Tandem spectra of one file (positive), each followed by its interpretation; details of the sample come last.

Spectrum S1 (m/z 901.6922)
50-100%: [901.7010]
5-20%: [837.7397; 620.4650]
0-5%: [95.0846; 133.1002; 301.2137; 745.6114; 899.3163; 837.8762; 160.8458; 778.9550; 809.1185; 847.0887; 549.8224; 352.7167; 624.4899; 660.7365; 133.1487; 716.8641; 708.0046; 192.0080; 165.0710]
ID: Low-mass fragments fit 133.1002 C10H13+, 95.0846 C7H11+. Elutes at 9.6 min.

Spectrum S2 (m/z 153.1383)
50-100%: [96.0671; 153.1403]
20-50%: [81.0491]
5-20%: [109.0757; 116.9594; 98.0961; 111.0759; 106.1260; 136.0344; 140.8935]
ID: Low-mass fragments fit 109.0757 C6H9N2+, 98.0961 C6H12N+. Elutes at 9.4 min.

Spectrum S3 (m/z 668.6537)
50-100%: [650.6450 [C42H84NO3+ (loss of H2O)]]
20-50%: [300.2868; 668.6544 [precursor]; 632.6315 [C42H82NO2+ (loss of 2 H2O)]]
5-20%: [42.0359; 282.2849; 651.6447; 107.0844 [C8H11+]; 310.3053; 60.0430; 265.2503; 256.2585; 633.5876; 540.0459; 81.0704 [C6H9+]; 537.5474; 368.3940; 346.3163; 653.1893]
0-5%: [164.9155; 151.1481 [C11H19+]; 264.2736]
ID: Probably Cer 42:0;O3, C42H85NO4, as [M+H]+. (p = 0.74). Elutes at 8.1 min.

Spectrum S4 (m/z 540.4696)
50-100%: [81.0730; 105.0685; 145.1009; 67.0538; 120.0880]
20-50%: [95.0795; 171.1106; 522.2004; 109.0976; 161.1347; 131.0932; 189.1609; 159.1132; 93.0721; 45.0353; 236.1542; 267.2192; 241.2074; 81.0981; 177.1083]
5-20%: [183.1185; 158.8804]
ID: Low-mass fragments fit 145.1009 C11H13+, 67.0538 C5H7+. Elutes at 8.3 min.

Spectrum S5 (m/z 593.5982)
50-100%: [327.3356 [C20H43N2O+]; 310.3093 [C20H40NO+]]
5-20%: [309.3343; 593.5941 [precursor]; 327.3873; 518.1696; 230.1536; 310.3624; 44.0500 [C2H6N+]; 282.3349; 457.2535; 521.2571; 290.9935; 95.0910]
0-5%: [536.8623; 535.6248; 269.0128; 555.1955; 161.9225; 282.2846; 221.1428; 547.6831]
ID: Ion C38H77N2O2+, likely [M+H]+ of C38H76N2O2; structure open. Likely class: Fatty Acyls. (p = 0.76). Elutes at 9.8 min.
Candidates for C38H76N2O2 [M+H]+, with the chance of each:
  CCCCCCCCCCCCCCCCCC(=O)NCCNC(=O)CCCCCCCCCCCCCCCCC: 43%
  CC(C)CCCCCCCCCCCCCCC(=O)NCCNC(=O)CCCCCCCCCCCCCCC(C)C: 12%
  not listed: 45%

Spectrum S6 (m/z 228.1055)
50-100%: [106.0653 [C7H8N+ (loss of C4H10O2S)]]
20-50%: [186.0564]
5-20%: [93.0658; 168.0500; 156.1140]
0-5%: [112.8925; 185.0342; 104.0436; 170.0691; 187.9704; 51.0075; 178.0646; 86.8685; 94.0626; 150.0443; 91.9911]
ID: Ion C11H18NO2S+, likely [M+H]+ of C11H17NO2S; structure open. A better scan would help confirm this. (p = 0.70). Elutes at 9.2 min.
Candidates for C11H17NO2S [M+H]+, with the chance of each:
  N-(2-propan-2-ylsulfonylethyl)aniline, CC(C)S(=O)(=O)CCNc1ccccc1: 11%
  not listed: 89%

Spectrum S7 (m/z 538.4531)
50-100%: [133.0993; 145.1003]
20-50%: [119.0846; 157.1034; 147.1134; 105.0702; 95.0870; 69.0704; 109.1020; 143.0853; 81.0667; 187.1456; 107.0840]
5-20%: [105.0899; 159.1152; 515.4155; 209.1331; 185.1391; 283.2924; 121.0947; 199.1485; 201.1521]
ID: Low-mass fragments fit 145.1003 C11H13+, 143.0853 C11H11+, 119.0846 C9H11+, 105.0702 C8H9+, 69.0704 C5H9+. Elutes at 8.4 min.

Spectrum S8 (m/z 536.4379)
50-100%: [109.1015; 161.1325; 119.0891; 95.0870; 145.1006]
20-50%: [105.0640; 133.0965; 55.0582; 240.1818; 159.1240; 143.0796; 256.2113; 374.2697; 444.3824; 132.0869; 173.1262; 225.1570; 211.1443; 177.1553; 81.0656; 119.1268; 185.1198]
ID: Low-mass fragments fit 161.1325 C12H17+, 145.1006 C11H13+, 133.0965 C5H13N2O2+, 109.1015 C8H13+. Elutes at 8.6 min.

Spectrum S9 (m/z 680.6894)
50-100%: [662.6802 [C44H88NO2+ (loss of H2O)]]
20-50%: [60.0453]
5-20%: [284.2889; 125.1337; 71.0935; 396.4208 [C26H54NO+]; 607.3286; 644.6716 [C44H86NO+ (loss of 2 H2O)]; 664.6417; 663.6802; 81.0695 [C6H9+]; 438.7899; 266.2716; 191.1749; 81.0984; 302.3078; 495.2667; 594.6488; 142.8296; 115.9862]
0-5%: [404.3970; 447.8534]
ID: Best ion formula, uncertain: C44H90NO3+. (p = 0.70). Elutes at 9.3 min.

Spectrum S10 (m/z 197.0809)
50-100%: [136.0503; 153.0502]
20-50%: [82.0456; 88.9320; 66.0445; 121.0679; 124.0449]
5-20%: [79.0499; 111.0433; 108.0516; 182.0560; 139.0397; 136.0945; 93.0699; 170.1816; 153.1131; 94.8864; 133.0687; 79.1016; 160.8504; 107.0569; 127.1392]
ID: Ion C10H13O4+, likely [M+H]+ of C10H12O4; structure open. Much of the strong signal is not assigned to this ion. Elutes at 8.7 min.

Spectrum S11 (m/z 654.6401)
50-100%: [636.6265 [C41H82NO3+ (loss of H2O)]]
20-50%: [264.2663; 282.2759; 60.0514]
5-20%: [654.6403 [precursor]; 283.2761; 318.2948; 175.0952 [C8H15O4+]; 300.2904 [C18H38NO2+]; 71.0840; 270.2732; 354.3731 [C23H48NO+]; 90.0546 [C3H8NO2+]; 193.7984; 309.3253; 265.2518 [C18H33O+]; 252.2684 [C17H34N+]; 309.3578; 595.6149; 382.8461; 641.3179; 582.8851]
ID: Probably Cer 41:0;O3, C41H83NO4, as [M+H]+. (p = 0.74). Elutes at 7.8 min.

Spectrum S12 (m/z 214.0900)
50-100%: [106.0655 [C7H8N+ (loss of C3H8O2S)]]
20-50%: [134.0926]
5-20%: [93.0570 [C6H7N+•]; 121.0876 [C8H11N+•]; 79.0551; 150.0401; 140.0204; 121.1083; 168.0499]
0-5%: [106.1203; 134.1363; 121.1416; 62.0414; 144.1600; 197.9354; 52.0589]
ID: Ion C10H16NO2S+, likely [M+H]+ of C10H15NO2S; structure open. (p = 0.87). Elutes at 9.0 min.

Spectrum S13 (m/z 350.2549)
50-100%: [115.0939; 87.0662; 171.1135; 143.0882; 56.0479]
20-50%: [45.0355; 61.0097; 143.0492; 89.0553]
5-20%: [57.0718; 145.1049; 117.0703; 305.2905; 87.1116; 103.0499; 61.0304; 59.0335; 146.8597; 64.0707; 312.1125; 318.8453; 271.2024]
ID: Low-mass fragments fit 117.0703 C9H9+, 103.0499 C3H7N2O2+. Elutes at 8.8 min.

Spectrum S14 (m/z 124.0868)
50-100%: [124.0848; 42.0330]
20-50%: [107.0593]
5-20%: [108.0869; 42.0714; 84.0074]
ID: Precursor loses NH3 to 107.0593. Formula candidates: C6H10N3+ (score 0.65, explains 34%). If C6H10N3+: fragments: 107.0593 C6H7N2+, 42.0330 C2H4N+. Elutes at 8.2 min.

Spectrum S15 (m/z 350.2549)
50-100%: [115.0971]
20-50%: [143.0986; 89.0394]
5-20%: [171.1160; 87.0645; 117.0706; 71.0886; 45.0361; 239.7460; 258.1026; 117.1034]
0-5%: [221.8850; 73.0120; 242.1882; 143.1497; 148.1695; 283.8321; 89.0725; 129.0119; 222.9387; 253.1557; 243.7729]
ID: Low-mass fragments fit 171.1160 C13H15+, 115.0971 C4H11N4+. Elutes at 8.2 min.

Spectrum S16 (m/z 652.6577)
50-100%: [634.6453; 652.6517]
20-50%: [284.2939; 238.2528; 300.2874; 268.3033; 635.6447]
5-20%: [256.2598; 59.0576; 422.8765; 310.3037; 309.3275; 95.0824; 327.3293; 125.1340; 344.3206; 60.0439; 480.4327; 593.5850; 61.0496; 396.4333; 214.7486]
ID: Precursor loses H2O to 634.6453. Low-mass fragments fit 60.0439 C2H6NO+. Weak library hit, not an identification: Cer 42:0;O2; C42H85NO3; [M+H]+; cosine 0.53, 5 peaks. Elutes at 8.7 min.

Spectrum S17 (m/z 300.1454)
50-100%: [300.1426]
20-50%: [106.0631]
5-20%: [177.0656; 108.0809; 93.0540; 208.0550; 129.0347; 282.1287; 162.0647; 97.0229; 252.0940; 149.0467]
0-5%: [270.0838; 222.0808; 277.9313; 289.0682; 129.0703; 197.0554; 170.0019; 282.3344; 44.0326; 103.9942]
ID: Low-mass fragments fit 108.0809 C7H10N+, 93.0540 C3H9O3+. Elutes at 8.2 min.

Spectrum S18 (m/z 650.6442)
50-100%: [650.6429 [precursor]]
20-50%: [300.2900 [C18H38NO2+]]
5-20%: [60.0442 [C2H6NO+]; 282.2766]
0-5%: [77.8751; 376.3582; 271.8741; 59.0598; 97.0981; 123.1119; 57.0810; 63.0435 [C2H7O2+]; 604.5128; 430.7617; 60.0881; 369.8782; 210.8926; 129.0641; 335.3306 [C23H43O+]; 450.3458; 630.9461; 284.9557]
ID: Composition C42H84NO3+; not identified further. Likely class: Sphingolipids. (p = 0.94). Elutes at 8.8 min.

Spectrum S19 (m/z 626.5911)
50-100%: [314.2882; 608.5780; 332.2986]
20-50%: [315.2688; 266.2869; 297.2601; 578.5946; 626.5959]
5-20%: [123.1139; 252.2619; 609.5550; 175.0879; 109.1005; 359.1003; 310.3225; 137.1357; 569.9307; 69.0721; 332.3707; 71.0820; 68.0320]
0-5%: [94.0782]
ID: Precursor loses H2O to 608.5780. Low-mass fragments fit 109.1005 C8H13+. Formula candidates: C39H80NO2S+ (score 0.17, explains 51%). Elutes at 8.0 min.

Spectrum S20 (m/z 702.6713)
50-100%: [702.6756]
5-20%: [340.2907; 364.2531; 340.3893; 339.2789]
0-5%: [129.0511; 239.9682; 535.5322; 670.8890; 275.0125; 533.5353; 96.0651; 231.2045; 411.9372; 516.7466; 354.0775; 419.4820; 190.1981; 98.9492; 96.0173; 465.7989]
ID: Best ion formula, uncertain: C44H89NNaO3+. Another ion of the same compound would help confirm this. Elutes at 9.3 min.

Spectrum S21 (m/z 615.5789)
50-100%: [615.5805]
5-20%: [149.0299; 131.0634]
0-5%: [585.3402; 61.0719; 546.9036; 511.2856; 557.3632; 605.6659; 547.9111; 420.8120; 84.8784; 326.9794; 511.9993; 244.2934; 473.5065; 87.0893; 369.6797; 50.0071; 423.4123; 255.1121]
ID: Best ion formula, uncertain: C38H76N2NaO2+. Another ion of the same compound would help confirm this. Elutes at 8.9 min.

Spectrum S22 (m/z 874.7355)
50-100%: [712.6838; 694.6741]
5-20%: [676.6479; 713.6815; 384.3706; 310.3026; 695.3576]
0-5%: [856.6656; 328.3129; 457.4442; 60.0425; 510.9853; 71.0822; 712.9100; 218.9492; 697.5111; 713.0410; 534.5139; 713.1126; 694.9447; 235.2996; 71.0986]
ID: Composition C50H100NO10+; not identified further. Elutes at 8.0 min.

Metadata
Sample origin: Mus musculus
Method: Q-TOF positive mode, MS/MS, CSH column
Data set: Metabolomics Workbench ST000321 - GNPS - Effects of LGG on current drinkers gut metabolism
MassIVE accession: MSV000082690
